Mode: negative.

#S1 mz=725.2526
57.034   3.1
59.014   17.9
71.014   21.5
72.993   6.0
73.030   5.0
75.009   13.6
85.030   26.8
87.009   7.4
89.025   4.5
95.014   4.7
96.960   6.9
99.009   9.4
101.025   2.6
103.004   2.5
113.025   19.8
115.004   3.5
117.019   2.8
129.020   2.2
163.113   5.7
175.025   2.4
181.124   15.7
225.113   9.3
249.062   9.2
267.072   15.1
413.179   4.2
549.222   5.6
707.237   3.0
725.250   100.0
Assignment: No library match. Formula candidates: C31H41N4O16- (score 0.16, explains 96%). Losses from the precursor: C6H8O6 to 549.222. Small ions: 163.113 C11H15O-, 129.020 C5H5O4-, 115.004 C4H3O4-, 113.025 C5H5O3-, 103.004 C3H3O4-, 101.025 C4H5O3-, 99.009 C4H3O3-, 95.014 C5H3O2-, 89.025 C3H5O3-, 87.009 C3H3O3-, 85.030 C4H5O2-, 75.009 C2H3O3-, 73.030 C3H5O2-, 72.993 C2HO3-, 71.014 C3H3O2-, 59.014 C2H3O2-, 57.034 C3H5O-. Often a marker: 113.025 (hexuronic acid or hexose fragment), 89.025 (lactate); isomers are possible. Collision energy 27.5.

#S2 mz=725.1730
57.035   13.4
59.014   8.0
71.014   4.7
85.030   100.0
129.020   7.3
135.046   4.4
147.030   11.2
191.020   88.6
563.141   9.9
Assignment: Ion formula probably C35H33O17-. Collision energy 27.5.
Peaks: 57.035 C3H5O-; 59.014 C2H3O2-; 71.014 C3H3O2-; 85.030 C4H5O2-; 129.020 C5H5O4-; 135.046 C8H7O2-; 147.030 C5H7O5-; 191.020 C6H7O7-; 563.141 C26H27O14-

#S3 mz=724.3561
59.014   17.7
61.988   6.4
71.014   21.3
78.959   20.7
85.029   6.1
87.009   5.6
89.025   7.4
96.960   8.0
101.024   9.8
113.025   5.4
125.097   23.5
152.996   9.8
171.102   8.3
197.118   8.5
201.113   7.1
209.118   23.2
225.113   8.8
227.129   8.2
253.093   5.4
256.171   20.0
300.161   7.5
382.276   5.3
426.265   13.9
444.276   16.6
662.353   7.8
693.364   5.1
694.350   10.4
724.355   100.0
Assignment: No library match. Formula: undetermined. Small ions: 125.097 C8H13O-, 113.025 C5H5O3-, 101.024 C4H5O3-, 89.025 C3H5O3-, 87.009 C3H3O3-, 85.029 C4H5O2-, 71.014 C3H3O2-, 59.014 C2H3O2-. Often a marker: 113.025 (hexuronic acid or hexose fragment), 89.025 (lactate); isomers are possible. Collision energy 27.5.

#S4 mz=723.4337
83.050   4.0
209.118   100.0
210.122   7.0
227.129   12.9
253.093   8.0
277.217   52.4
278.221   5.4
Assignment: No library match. Formula candidates: C39H63O12- (score 0.88, explains 89%). Assuming C39H63O12-: main product ions: 277.217 C18H29O2-, 253.093 C9H17O8-, 227.129 C12H19O4-, 209.118 C12H17O3-, 83.050 C5H7O-. Collision energy 27.5.

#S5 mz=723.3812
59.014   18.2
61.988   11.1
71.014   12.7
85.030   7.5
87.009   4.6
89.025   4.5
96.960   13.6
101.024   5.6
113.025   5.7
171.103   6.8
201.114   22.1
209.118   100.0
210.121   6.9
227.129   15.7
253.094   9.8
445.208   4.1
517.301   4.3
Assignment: Ion formula probably C34H59O16-. Collision energy 27.5.
Peaks: 59.014 C2H3O2-; 71.014 C3H3O2-; 85.030 C4H5O2-; 87.009 C3H3O3-; 89.025 C3H5O3-; 101.024 C4H5O3-; 113.025 C5H5O3-; 171.103 C9H15O3-; 201.114 C10H17O4-; 209.118 C12H17O3-; 227.129 C12H19O4-; 253.094 C9H17O8-; 445.208 C21H33O10-

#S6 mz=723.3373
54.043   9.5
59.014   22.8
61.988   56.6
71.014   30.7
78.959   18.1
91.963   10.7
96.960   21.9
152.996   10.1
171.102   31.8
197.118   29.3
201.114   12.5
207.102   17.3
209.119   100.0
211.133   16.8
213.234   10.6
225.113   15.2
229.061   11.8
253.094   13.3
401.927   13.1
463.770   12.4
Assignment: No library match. Formula: undetermined. Small ions: 71.014 C3H3O2-, 59.014 C2H3O2-. Collision energy 27.5.

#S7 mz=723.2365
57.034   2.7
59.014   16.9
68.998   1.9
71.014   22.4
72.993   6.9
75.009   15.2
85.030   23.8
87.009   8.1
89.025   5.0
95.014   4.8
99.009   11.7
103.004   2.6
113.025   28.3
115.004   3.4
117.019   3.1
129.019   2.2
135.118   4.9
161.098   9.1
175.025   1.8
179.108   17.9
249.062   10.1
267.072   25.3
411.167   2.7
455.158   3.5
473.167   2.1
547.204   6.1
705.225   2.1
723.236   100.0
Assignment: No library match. Formula candidates: C30H43O20- (score 0.88, explains 100%); C43H35N2O9- (score 0.10, explains 97%). Assuming C30H43O20-: peaks explained: 705.225 C30H41O19-, 547.204 C24H35O14-, 473.167 C21H29O12-, 455.158 C21H27O11-, 411.167 C20H27O9-, 267.072 C9H15O9-, 249.062 C9H13O8-, 179.108 C11H15O2-, 175.025 C6H7O6-, 161.098 C11H13O-, 135.118 C10H15-, 129.019 C5H5O4-, 117.019 C4H5O4-, 115.004 C4H3O4-, 113.025 C5H5O3-, 103.004 C3H3O4-, 99.009 C4H3O3-, 95.014 C5H3O2-, 89.025 C3H5O3-, 87.009 C3H3O3-, 85.030 C4H5O2-, 75.009 C2H3O3-, 72.993 C2HO3-, 71.014 C3H3O2-, 68.998 C3HO2-, 59.014 C2H3O2-, 57.034 C3H5O-. Losses from the precursor: C6H8O6 to 547.204. Collision energy 27.5.

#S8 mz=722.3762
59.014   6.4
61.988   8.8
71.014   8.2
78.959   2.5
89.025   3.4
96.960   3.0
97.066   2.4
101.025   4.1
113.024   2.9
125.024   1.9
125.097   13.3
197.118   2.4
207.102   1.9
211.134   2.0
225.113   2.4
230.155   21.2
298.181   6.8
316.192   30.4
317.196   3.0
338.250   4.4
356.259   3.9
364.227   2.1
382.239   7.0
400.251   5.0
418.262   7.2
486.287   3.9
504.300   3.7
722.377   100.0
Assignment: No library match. Formula: undetermined. Small ions: 125.097 C8H13O-, 113.024 C5H5O3-, 101.025 C4H5O3-, 97.066 C6H9O-, 89.025 C3H5O3-, 71.014 C3H3O2-, 59.014 C2H3O2-. Collision energy 27.5.

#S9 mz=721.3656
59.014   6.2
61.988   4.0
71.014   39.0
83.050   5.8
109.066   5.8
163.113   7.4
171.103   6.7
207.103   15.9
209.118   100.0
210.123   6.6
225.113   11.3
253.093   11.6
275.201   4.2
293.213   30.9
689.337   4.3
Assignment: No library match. Formula: undetermined. Small ions: 171.103 C9H15O3-, 163.113 C11H15O-, 109.066 C7H9O-, 83.050 C5H7O-, 71.014 C3H3O2-, 59.014 C2H3O2-. Collision energy 27.5.

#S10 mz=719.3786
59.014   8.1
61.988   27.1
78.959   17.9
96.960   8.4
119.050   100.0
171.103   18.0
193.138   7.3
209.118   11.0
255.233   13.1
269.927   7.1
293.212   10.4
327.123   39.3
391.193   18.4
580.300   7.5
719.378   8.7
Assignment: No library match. Formula: undetermined. Small ions: 171.103 C9H15O3-, 59.014 C2H3O2-. Collision energy 27.5.

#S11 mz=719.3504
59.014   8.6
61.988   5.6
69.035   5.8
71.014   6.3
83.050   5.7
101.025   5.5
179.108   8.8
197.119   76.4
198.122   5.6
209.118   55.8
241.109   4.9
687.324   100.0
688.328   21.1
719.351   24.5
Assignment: Ion formula probably C34H55O16-. Collision energy 27.5.
Peaks: 59.014 C2H3O2-; 69.035 C4H5O-; 71.014 C3H3O2-; 83.050 C5H7O-; 101.025 C4H5O3-; 179.108 C11H15O2-; 197.119 C11H17O3-; 209.118 C12H17O3-; 241.109 C12H17O5-; 687.324 C33H51O15- (CH4O lost); 719.351 C34H55O16- (precursor)

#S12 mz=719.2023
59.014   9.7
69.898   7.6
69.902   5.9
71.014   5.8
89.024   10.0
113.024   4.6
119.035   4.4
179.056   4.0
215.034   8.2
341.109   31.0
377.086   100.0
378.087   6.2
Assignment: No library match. Formula: undetermined. Small ions: 89.024 C3H5O3-, 71.014 C3H3O2-, 59.014 C2H3O2-. Collision energy 27.5.

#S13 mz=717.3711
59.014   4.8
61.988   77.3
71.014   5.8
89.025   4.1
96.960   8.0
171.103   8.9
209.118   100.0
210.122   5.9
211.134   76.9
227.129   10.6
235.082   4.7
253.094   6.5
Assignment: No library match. Formula: undetermined. Small ions: 171.103 C9H15O3-, 71.014 C3H3O2-. Collision energy 27.5.

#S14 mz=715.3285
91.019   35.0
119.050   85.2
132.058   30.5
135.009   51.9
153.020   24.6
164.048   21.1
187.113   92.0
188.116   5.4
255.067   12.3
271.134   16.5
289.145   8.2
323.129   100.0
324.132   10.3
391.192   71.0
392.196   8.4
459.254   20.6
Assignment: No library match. Formula candidates: C45H47O8- (score 0.84, explains 88%). The first would be C45H48O8 as [M-H]-. Assuming C45H47O8-: fragment formulas: 459.254 C30H35O4-, 391.192 C25H27O4-, 323.129 C20H19O4-, 289.145 C17H21O4-, 271.134 C17H19O3-, 255.067 C15H11O4-, 187.113 C13H15O-, 153.020 C7H5O4-, 119.050 C8H7O-. Collision energy 27.5.

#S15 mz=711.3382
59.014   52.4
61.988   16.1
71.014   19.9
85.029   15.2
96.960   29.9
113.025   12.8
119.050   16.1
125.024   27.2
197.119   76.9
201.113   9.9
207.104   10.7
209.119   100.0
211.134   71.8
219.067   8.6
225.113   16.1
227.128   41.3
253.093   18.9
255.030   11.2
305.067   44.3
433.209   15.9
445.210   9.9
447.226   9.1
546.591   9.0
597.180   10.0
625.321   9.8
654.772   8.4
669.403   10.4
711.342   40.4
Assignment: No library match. Formula: undetermined. Small ions: 125.024 C6H5O3-, 119.050 C8H7O-, 113.025 C5H5O3-, 85.029 C4H5O2-, 71.014 C3H3O2-, 59.014 C2H3O2-. Collision energy 27.5.

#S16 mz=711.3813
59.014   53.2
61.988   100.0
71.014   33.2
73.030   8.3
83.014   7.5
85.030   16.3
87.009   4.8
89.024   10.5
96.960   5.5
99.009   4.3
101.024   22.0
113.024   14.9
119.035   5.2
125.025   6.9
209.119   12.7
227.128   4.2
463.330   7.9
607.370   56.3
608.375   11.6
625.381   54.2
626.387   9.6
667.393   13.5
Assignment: Ion formula C33H59O16-; adduct and structure open. Collision energy 27.5.
Peaks: 59.014 C2H3O2-; 71.014 C3H3O2-; 73.030 C3H5O2-; 83.014 C4H3O2-; 85.030 C4H5O2-; 87.009 C3H3O3-; 89.024 C3H5O3-; 99.009 C4H3O3-; 101.024 C4H5O3-; 113.024 C5H5O3-; 119.035 C4H7O4-; 125.025 C6H5O3-; 209.119 C12H17O3-; 227.128 C12H19O4-; 607.370 C30H55O12-; 625.381 C30H57O13- (C3H2O3 lost); 667.393 C32H59O14- (CO2 lost)

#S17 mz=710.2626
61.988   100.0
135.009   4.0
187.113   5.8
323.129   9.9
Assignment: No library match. Formula candidates: C40H40NO11- (score 0.25, explains 100%). Collision energy 27.5.

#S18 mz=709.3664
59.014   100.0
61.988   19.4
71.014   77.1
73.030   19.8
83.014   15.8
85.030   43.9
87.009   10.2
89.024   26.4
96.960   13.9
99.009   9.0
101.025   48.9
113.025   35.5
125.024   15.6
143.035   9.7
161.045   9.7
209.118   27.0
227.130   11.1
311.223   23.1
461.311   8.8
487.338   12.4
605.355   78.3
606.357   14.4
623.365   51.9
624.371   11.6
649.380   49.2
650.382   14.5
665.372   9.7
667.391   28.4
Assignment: Ion formula probably C33H57O16-. Collision energy 27.5.
Peaks: 59.014 C2H3O2-; 71.014 C3H3O2-; 73.030 C3H5O2-; 83.014 C4H3O2-; 85.030 C4H5O2-; 87.009 C3H3O3-; 89.024 C3H5O3-; 99.009 C4H3O3-; 101.025 C4H5O3-; 113.025 C5H5O3-; 125.024 C6H5O3-; 143.035 C6H7O4-; 161.045 C6H9O5-; 209.118 C12H17O3-; 227.130 C12H19O4-; 311.223 C18H31O4-; 605.355 C30H53O12-; 623.365 C30H55O13- (C3H2O3 lost)

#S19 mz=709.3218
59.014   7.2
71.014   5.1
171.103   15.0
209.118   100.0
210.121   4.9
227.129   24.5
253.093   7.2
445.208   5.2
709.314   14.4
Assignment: A weak lead: MGDG 24:4;O4, C33H54O14, [M+Cl]-. Collision energy 27.5.
Peaks: 59.014 C2H3O2-; 71.014 C3H3O2-; 171.103 C9H15O3-; 209.118 C12H17O3-; 227.129 C12H19O4-; 253.093 C9H17O8-; 445.208 C21H33O10-; 709.314 C33H54ClO14- (precursor)

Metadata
Study organism: Rhynchosia volubilis
MS platform: Q Exactive
Title: Reference metabolome of Rhynchosia volubilis, several tissues, redundant spectra removed
